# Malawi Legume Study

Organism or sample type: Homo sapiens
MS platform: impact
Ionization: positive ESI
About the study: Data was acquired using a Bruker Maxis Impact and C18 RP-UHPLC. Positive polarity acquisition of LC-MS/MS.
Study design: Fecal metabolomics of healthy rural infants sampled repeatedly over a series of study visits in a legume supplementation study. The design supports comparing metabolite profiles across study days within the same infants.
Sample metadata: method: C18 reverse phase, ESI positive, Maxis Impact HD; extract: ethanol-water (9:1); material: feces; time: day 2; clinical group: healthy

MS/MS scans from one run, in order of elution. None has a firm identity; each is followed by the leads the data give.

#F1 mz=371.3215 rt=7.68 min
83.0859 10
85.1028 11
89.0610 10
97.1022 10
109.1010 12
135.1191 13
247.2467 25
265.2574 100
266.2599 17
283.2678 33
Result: By mass alone: 97.1022 C7H13+, 89.0610 C4H9O2+, 83.0859 C6H11+. No confident formula. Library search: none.

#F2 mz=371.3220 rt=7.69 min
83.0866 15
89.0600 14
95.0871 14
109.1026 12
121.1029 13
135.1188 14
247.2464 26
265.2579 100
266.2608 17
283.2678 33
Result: By mass alone: 109.1026 C8H13+, 89.0600 C4H9O2+, 83.0866 C6H11+. No confident formula. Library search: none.

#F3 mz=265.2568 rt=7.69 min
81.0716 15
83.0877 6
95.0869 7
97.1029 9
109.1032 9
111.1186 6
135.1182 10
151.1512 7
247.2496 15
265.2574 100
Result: No confident formula. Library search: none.

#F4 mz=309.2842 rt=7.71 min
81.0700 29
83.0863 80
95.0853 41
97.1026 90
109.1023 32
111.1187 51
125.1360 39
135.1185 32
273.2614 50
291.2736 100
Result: Neutral losses: H2O to 291.2736, 2 H2O to 273.2614. By mass alone: 109.1023 C8H13+, 97.1026 C7H13+, 83.0863 C6H11+, 81.0700 C6H9+. No confident formula. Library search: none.

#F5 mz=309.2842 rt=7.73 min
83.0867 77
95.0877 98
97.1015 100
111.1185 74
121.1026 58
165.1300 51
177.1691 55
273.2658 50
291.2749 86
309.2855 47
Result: Neutral losses: H2O to 291.2749. By mass alone: 97.1015 C7H13+, 83.0867 C6H11+. No confident formula. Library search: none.

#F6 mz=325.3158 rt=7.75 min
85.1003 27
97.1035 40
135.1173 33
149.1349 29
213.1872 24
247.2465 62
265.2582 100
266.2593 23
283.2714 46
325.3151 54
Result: By mass alone: 85.1003 C6H13+. No confident formula. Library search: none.

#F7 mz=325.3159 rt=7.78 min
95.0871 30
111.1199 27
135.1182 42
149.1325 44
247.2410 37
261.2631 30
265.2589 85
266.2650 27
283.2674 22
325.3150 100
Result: Neutral losses: C3H6 to 283.2674. No confident formula. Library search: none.

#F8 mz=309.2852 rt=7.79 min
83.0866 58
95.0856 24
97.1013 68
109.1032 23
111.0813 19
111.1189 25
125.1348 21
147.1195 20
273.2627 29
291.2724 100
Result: Neutral losses: H2O to 291.2724, 2 H2O to 273.2627. By mass alone: 97.1013 C7H13+, 95.0856 C7H11+, 83.0866 C6H11+. No confident formula. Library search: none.

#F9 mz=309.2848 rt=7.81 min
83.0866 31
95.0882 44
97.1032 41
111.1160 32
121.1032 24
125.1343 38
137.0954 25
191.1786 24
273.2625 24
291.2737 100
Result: Neutral losses: H2O to 291.2737, 2 H2O to 273.2625. By mass alone: 83.0866 C6H11+. No confident formula. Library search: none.

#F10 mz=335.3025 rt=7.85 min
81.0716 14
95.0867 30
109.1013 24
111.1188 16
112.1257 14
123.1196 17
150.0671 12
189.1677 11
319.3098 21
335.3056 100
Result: By mass alone: 109.1013 C8H13+, 95.0867 C7H11+. No confident formula. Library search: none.

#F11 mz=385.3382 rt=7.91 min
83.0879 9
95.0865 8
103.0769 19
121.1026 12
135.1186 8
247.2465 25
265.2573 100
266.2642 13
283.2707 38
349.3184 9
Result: By mass alone: 121.1026 C9H13+, 103.0769 C5H11O2+, 95.0865 C7H11+. No confident formula. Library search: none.

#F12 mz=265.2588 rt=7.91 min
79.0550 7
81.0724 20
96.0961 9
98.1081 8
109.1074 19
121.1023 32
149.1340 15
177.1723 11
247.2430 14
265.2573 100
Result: No confident formula. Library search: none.

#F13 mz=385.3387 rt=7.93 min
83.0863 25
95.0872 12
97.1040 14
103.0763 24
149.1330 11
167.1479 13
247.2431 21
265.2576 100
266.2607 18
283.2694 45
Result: By mass alone: 149.1330 C11H17+, 83.0863 C6H11+. No confident formula. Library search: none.

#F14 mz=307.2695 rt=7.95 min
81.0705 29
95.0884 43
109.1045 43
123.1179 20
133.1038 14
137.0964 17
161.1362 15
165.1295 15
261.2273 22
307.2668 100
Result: Neutral losses: C2H6O to 261.2273. By mass alone: 81.0705 C6H9+. No confident formula. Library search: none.

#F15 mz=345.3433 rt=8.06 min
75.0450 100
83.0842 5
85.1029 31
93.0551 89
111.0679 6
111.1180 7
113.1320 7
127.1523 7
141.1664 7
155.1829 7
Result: By mass alone: 113.1320 C8H17+, 111.1180 C8H15+, 83.0842 C6H11+, 75.0450 C3H7O2+. No confident formula. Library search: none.

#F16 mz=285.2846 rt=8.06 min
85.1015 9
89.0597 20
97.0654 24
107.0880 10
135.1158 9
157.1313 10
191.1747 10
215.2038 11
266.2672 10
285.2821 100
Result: By mass alone: 85.1015 C6H13+. No confident formula. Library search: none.

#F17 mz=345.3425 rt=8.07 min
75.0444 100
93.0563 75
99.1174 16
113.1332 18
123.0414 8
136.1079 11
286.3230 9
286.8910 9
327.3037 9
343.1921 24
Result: By mass alone: 113.1332 C8H17+, 99.1174 C7H15+, 75.0444 C3H7O2+. No confident formula. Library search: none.

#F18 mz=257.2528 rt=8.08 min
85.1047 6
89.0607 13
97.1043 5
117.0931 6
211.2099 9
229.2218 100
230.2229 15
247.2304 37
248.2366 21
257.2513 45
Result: Neutral losses: C2H4 to 229.2218. No confident formula. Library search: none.

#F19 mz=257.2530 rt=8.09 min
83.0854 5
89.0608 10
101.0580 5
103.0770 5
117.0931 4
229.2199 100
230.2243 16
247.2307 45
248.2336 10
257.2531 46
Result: Neutral losses: C2H4 to 229.2199. No confident formula. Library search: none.

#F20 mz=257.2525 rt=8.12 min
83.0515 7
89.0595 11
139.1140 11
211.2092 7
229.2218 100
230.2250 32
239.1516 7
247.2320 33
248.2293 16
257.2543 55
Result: Neutral losses: C2H4 to 229.2218. No confident formula. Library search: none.

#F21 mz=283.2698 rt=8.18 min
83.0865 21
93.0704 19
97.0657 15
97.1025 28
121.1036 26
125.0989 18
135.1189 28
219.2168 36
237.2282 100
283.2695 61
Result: Neutral losses: C2H6O to 237.2282. By mass alone: 83.0865 C6H11+. No confident formula. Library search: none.

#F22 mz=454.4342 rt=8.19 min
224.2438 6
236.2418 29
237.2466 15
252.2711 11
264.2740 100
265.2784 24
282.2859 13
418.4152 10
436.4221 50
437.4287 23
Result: Neutral losses: H2O to 436.4221, 2 H2O to 418.4152. No confident formula. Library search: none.

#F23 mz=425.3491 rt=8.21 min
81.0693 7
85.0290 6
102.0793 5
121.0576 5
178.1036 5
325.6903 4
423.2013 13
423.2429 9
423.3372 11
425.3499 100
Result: By mass alone: 85.0290 C4H5O2+. No confident formula. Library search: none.

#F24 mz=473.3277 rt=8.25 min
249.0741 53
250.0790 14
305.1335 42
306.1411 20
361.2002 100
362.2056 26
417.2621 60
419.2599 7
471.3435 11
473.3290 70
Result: Neutral losses: C4H8 to 417.2621. Ion C29H45O5+, likely [M+H]+ of C29H44O5; structure open. This scan alone may not settle the call. Estimated probability 0.74.
Candidates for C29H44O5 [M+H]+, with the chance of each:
CC(C=O)=CC=COC(=O)CC(C)C1CCC2C3C(O)CC4CC(O)CCC4(C)C3CCC12C: 0.10
other: 0.90

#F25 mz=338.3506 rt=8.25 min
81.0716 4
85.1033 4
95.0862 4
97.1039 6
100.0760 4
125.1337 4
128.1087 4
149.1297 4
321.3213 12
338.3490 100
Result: Neutral losses: NH3 to 321.3213. By mass alone: 125.1337 C9H17+, 95.0862 C7H11+. No confident formula. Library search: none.

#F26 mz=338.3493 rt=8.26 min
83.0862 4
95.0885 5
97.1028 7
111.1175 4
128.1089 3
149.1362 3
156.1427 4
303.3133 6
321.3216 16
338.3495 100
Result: Neutral losses: NH3 to 321.3216, H2O + NH3 to 303.3133. By mass alone: 111.1175 C8H15+, 83.0862 C6H11+. No confident formula. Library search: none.

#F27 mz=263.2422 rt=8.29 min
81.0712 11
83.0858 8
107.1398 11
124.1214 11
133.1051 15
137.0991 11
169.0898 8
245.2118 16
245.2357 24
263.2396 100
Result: No confident formula. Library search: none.

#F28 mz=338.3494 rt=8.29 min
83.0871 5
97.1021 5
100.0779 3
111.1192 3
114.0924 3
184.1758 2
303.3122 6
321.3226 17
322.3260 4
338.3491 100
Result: Neutral losses: NH3 to 321.3226, H2O + NH3 to 303.3122. By mass alone: 114.0924 C6H12NO+, 97.1021 C7H13+, 83.0871 C6H11+. No confident formula. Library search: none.

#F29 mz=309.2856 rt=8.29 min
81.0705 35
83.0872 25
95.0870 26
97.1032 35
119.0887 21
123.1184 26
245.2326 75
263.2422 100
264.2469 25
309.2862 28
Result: Neutral losses: C2H6O to 263.2422. By mass alone: 95.0870 C7H11+, 81.0705 C6H9+. No confident formula. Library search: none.

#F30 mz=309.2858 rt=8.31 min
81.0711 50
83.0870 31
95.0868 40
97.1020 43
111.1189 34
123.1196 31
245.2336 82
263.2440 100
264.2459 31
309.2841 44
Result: Neutral losses: C2H6O to 263.2440. By mass alone: 97.1020 C7H13+, 95.0868 C7H11+, 83.0870 C6H11+, 81.0711 C6H9+. No confident formula. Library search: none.

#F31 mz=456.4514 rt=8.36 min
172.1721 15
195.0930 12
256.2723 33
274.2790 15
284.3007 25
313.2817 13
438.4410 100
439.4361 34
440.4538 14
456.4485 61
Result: Neutral losses: H2O to 438.4410. No confident formula. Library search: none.

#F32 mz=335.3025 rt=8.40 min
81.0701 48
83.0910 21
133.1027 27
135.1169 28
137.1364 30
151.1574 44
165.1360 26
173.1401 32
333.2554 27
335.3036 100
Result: By mass alone: 135.1169 C10H15+, 81.0701 C6H9+. No confident formula. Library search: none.

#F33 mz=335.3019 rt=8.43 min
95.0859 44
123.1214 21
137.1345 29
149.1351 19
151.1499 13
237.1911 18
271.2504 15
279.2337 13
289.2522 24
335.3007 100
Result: By mass alone: 95.0859 C7H11+. No confident formula. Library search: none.

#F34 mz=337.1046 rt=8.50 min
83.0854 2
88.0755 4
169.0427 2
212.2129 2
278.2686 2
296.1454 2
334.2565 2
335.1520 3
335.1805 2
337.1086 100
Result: By mass alone: 88.0755 C4H10NO+, 83.0854 C6H11+. No confident formula. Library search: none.
